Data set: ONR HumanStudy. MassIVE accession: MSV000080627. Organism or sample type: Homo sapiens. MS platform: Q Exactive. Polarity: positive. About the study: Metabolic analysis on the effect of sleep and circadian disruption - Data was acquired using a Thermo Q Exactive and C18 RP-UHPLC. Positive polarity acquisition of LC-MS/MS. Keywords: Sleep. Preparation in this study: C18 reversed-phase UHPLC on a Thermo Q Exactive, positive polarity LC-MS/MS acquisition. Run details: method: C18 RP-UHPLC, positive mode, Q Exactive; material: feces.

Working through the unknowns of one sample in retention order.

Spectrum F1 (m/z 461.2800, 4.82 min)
67.054 : 20 C5H7+; 81.070 : 27 C6H9+; 85.065 : 20 C5H9O+; 93.070 : 24 C7H9+; 95.086 : 27 C7H11+; 97.101 : 45 C7H13+; 99.044 : 21 C5H7O2+; 107.085 : 44 C8H11+; 109.101 : 23 C8H13+; 119.086 : 100 C9H11+; 125.096 : 85; 135.080 : 45 C9H11O+; 153.091 : 21 C9H13O2+; 189.112 : 38 C9H17O4+; 217.146 : 21; 227.127 : 70 C12H19O4+; 245.141 : 21; 443.265 : 27 C23H39O8+ loss of H2O
-> C23H41O9+; most likely C23H40O9 as [M+H]+. No structure assigned. Confidence 0.83.

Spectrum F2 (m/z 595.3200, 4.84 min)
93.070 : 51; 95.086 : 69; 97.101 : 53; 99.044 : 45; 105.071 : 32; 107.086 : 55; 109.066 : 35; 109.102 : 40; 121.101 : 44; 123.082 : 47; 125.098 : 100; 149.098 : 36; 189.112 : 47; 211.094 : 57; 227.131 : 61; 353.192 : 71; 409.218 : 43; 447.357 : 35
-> Small ions: 121.101 C9H13+, 109.102 C8H13+, 109.066 C7H9O+, 107.086 C8H11+, 97.101 C7H13+, 95.086 C7H11+. No formula scored well. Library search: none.

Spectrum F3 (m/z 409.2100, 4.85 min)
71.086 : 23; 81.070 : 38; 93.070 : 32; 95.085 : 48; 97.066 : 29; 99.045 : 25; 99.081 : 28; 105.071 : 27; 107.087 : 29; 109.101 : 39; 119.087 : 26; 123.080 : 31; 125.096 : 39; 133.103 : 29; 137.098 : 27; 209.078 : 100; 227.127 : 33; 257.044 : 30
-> Small ions: 109.101 C8H13+, 107.087 C8H11+, 93.070 C7H9+, 81.070 C6H9+, 71.086 C5H11+. No formula scored well. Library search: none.

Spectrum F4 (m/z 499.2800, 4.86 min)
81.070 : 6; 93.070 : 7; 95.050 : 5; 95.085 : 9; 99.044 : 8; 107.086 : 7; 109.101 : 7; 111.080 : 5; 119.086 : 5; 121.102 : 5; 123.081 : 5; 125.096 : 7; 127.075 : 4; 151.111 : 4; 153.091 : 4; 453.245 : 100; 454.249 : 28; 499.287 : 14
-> Small ions: 121.102 C9H13+, 107.086 C8H11+, 81.070 C6H9+. Tentative formulas, best first: C33H39O4+ (score 0.08, explains 100%). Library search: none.

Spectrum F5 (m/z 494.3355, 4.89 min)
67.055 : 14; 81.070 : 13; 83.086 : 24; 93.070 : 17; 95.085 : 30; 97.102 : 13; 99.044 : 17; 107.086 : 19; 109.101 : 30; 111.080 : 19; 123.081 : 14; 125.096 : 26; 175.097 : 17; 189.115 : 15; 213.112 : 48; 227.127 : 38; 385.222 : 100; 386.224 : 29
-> Small ions: 107.086 C8H11+, 97.102 C7H13+, 93.070 C7H9+, 83.086 C6H11+, 81.070 C6H9+, 67.055 C5H7+. No formula scored well. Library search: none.

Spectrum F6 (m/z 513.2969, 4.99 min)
59.049 : 6 C3H7O+; 71.049 : 6 C4H7O+; 81.070 : 7 C6H9+; 93.070 : 9 C7H9+; 95.085 : 10 C7H11+; 99.044 : 10 C5H7O2+; 107.085 : 11 C8H11+; 109.101 : 11 C8H13+; 121.101 : 7 C9H13+; 123.081 : 10; 125.096 : 16; 127.112 : 9 C8H15O+; 133.101 : 6 C10H13+; 149.096 : 6 C10H13O+; 151.112 : 6 C10H15O+; 467.261 : 100 C23H40NaO8+ loss of C2H6O; 468.265 : 29; 513.299 : 12 precursor
-> Ion formula probably C25H46NaO9+. Confidence 0.56.

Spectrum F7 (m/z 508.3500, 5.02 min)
67.054 : 19 C5H7+; 81.070 : 12 C6H9+; 83.086 : 11 C6H11+; 93.070 : 14 C7H9+; 95.085 : 13 C7H11+; 97.101 : 20 C7H13+; 99.044 : 9 C5H7O2+; 107.085 : 16 C8H11+; 109.101 : 42 C8H13+; 119.086 : 9 C9H11+; 125.096 : 37; 133.101 : 9 C10H13+; 173.118 : 12 C9H17O3+; 189.112 : 29 C9H17O4+; 227.127 : 87 C12H19O4+; 228.131 : 16; 399.238 : 100; 400.241 : 28
-> Ion formula probably C25H50NO9+. Confidence 0.55.

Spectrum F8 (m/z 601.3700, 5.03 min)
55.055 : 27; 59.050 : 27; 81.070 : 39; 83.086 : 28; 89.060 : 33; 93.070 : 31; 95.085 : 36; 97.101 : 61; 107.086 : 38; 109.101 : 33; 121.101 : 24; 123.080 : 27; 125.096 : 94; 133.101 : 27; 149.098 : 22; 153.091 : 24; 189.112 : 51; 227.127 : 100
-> Small ions: 133.101 C10H13+, 121.101 C9H13+, 107.086 C8H11+, 97.101 C7H13+, 89.060 C4H9O2+, 83.086 C6H11+, 81.070 C6H9+, 59.050 C3H7O+, 55.055 C4H7+. Commonly read as 89.060 (polyethylene glycol unit), though other structures fit. Tentative formulas, best first: C35H53O8+ (score 0.09, explains 96%). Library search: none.

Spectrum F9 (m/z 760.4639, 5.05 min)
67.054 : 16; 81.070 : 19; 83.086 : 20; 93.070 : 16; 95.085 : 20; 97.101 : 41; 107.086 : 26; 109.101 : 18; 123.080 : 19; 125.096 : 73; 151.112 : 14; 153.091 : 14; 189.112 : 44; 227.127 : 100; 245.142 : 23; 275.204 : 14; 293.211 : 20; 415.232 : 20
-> Small ions: 107.086 C8H11+, 97.101 C7H13+, 93.070 C7H9+, 83.086 C6H11+, 81.070 C6H9+, 67.054 C5H7+. No formula scored well. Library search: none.

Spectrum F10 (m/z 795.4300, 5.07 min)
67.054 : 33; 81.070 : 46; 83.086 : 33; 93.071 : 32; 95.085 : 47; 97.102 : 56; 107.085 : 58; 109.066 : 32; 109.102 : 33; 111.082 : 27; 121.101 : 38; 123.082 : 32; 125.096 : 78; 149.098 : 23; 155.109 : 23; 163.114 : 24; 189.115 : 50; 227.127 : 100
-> Small ions: 121.101 C9H13+, 111.082 C7H11O+, 109.102 C8H13+, 109.066 C7H9O+, 97.102 C7H13+, 93.071 C7H9+, 83.086 C6H11+, 81.070 C6H9+, 67.054 C5H7+. No formula scored well. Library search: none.

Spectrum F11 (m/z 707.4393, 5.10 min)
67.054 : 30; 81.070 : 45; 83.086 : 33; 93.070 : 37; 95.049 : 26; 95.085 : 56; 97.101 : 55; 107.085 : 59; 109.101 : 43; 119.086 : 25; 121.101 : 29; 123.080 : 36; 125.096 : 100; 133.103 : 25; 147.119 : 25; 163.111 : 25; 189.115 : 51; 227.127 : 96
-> Small ions: 119.086 C9H11+, 97.101 C7H13+, 83.086 C6H11+, 81.070 C6H9+, 67.054 C5H7+. No formula scored well. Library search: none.

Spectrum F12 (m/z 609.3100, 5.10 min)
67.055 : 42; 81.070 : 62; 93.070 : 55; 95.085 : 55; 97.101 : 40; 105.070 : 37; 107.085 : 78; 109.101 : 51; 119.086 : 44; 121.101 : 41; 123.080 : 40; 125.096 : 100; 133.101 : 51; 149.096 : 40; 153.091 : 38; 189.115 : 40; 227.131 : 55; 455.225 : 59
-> Small ions: 133.101 C10H13+, 119.086 C9H11+, 109.101 C8H13+, 97.101 C7H13+, 67.055 C5H7+. No formula scored well. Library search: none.

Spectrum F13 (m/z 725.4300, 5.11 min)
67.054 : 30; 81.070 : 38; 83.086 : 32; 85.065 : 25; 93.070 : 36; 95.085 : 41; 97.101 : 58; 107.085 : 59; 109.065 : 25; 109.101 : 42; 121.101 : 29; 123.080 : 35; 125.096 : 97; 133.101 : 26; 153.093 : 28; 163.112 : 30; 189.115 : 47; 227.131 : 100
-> Small ions: 133.101 C10H13+, 121.101 C9H13+, 97.101 C7H13+, 83.086 C6H11+, 81.070 C6H9+, 67.054 C5H7+. No formula scored well. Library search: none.

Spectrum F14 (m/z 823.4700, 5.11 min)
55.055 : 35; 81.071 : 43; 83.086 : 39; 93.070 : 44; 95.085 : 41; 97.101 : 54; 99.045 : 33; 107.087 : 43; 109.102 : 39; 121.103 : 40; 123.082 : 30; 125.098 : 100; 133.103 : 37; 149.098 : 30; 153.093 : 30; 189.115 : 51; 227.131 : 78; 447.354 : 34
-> Small ions: 121.103 C9H13+, 109.102 C8H13+, 107.087 C8H11+, 97.101 C7H13+, 83.086 C6H11+, 81.071 C6H9+, 55.055 C4H7+. No formula scored well. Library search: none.

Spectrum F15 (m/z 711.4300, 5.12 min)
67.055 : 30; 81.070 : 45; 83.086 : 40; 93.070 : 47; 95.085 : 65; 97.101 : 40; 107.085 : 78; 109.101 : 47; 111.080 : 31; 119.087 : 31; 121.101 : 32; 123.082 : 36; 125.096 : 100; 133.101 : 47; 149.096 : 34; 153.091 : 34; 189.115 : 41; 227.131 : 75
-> Small ions: 121.101 C9H13+, 109.101 C8H13+, 97.101 C7H13+, 83.086 C6H11+, 67.055 C5H7+. No formula scored well. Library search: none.

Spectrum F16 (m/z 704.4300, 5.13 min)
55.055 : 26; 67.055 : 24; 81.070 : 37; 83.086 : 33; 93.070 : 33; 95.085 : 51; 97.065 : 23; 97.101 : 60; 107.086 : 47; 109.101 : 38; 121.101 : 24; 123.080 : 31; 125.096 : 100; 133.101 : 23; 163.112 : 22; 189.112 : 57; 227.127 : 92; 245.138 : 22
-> Small ions: 133.101 C10H13+, 109.101 C8H13+, 107.086 C8H11+, 97.101 C7H13+, 83.086 C6H11+, 81.070 C6H9+, 67.055 C5H7+, 55.055 C4H7+. No formula scored well. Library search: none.

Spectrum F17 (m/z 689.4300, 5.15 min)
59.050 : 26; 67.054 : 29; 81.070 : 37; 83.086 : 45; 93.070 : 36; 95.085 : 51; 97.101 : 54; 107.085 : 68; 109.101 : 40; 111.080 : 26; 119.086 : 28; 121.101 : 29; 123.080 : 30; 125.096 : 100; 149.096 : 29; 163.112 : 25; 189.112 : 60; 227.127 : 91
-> Small ions: 119.086 C9H11+, 109.101 C8H13+, 97.101 C7H13+, 83.086 C6H11+, 67.054 C5H7+, 59.050 C3H7O+. No formula scored well. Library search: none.

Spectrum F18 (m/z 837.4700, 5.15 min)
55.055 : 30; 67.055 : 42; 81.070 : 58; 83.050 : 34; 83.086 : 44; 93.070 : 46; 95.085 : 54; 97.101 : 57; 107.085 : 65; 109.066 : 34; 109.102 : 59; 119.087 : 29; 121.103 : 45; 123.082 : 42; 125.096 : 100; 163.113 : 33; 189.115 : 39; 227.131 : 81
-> Small ions: 109.102 C8H13+, 109.066 C7H9O+, 97.101 C7H13+, 93.070 C7H9+, 83.086 C6H11+, 81.070 C6H9+, 67.055 C5H7+, 55.055 C4H7+. No formula scored well. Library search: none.

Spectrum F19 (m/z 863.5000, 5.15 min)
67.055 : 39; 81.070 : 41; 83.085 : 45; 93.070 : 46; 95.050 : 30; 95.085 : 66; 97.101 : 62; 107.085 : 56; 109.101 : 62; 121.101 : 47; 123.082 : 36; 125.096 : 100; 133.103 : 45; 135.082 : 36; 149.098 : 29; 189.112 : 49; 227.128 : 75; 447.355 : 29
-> Small ions: 121.101 C9H13+, 109.101 C8H13+, 97.101 C7H13+, 93.070 C7H9+, 83.085 C6H11+, 81.070 C6H9+, 67.055 C5H7+. No formula scored well. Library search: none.

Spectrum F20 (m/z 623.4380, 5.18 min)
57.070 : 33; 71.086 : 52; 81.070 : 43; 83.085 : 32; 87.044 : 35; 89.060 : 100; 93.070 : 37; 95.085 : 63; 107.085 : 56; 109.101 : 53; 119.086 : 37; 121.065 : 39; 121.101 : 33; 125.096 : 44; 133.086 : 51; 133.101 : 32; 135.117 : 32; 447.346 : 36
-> Small ions: 135.117 C10H15+, 133.101 C10H13+, 119.086 C9H11+, 109.101 C8H13+, 89.060 C4H9O2+, 87.044 C4H7O2+, 83.085 C6H11+, 81.070 C6H9+, 71.086 C5H11+, 57.070 C4H9+. Commonly read as 89.060 (polyethylene glycol unit), though other structures fit. No formula scored well. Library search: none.

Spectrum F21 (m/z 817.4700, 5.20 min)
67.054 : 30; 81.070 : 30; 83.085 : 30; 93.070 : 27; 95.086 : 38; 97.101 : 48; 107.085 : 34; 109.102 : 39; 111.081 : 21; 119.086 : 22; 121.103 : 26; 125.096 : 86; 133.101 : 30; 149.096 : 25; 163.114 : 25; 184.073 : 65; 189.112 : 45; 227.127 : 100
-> Small ions: 133.101 C10H13+, 121.103 C9H13+, 119.086 C9H11+, 109.102 C8H13+, 97.101 C7H13+, 95.086 C7H11+, 83.085 C6H11+, 67.054 C5H7+. No formula scored well. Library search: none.

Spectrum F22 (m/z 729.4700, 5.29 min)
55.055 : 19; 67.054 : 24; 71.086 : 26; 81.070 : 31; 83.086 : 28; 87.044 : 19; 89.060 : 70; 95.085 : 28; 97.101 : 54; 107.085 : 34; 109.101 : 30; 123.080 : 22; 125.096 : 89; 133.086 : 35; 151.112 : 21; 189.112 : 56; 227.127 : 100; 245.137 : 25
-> Small ions: 97.101 C7H13+, 89.060 C4H9O2+, 87.044 C4H7O2+, 83.086 C6H11+, 81.070 C6H9+, 71.086 C5H11+, 67.054 C5H7+, 55.055 C4H7+. Commonly read as 89.060 (polyethylene glycol unit), though other structures fit. Tentative formulas, best first: C39H70O10P+ (score 0.19, explains 100%). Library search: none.

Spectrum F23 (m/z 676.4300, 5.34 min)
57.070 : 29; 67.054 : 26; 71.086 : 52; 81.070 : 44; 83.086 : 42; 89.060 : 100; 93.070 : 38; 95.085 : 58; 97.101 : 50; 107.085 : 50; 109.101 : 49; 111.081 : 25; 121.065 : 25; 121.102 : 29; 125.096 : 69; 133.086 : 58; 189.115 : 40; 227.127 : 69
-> Small ions: 121.102 C9H13+, 109.101 C8H13+, 97.101 C7H13+, 93.070 C7H9+, 89.060 C4H9O2+, 83.086 C6H11+, 81.070 C6H9+, 71.086 C5H11+, 67.054 C5H7+, 57.070 C4H9+. Commonly read as 89.060 (polyethylene glycol unit), though other structures fit. No formula scored well. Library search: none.

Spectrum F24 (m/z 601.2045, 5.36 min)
57.070 : 38 C4H9+; 71.086 : 36 C5H11+; 81.070 : 22 C6H9+; 85.101 : 25 C6H13+; 89.060 : 100 C4H9O2+; 95.085 : 20 C7H11+; 97.101 : 20 C7H13+; 107.086 : 20 C8H11+; 109.101 : 21 C8H13+; 125.096 : 26; 133.086 : 55 C6H13O3+; 133.101 : 17 C10H13+; 151.112 : 16 C10H15O+; 177.114 : 17; 227.127 : 26; 233.078 : 31 C11H14NaO4+; 447.346 : 16; 601.205 : 36 precursor
-> C32H34NaO10+; most likely C32H34O10 as [M+Na]+. No structure assigned. This ion alone may not settle the call. Confidence 0.83.

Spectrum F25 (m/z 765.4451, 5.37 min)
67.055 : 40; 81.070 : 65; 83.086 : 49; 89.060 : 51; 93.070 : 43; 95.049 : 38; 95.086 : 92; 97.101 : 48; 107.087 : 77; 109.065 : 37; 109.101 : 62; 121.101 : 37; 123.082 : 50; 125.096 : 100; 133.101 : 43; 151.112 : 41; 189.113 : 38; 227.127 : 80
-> Small ions: 133.101 C10H13+, 107.087 C8H11+, 97.101 C7H13+, 95.086 C7H11+, 89.060 C4H9O2+, 83.086 C6H11+, 81.070 C6H9+, 67.055 C5H7+. Commonly read as 89.060 (polyethylene glycol unit), though other structures fit. No formula scored well. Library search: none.
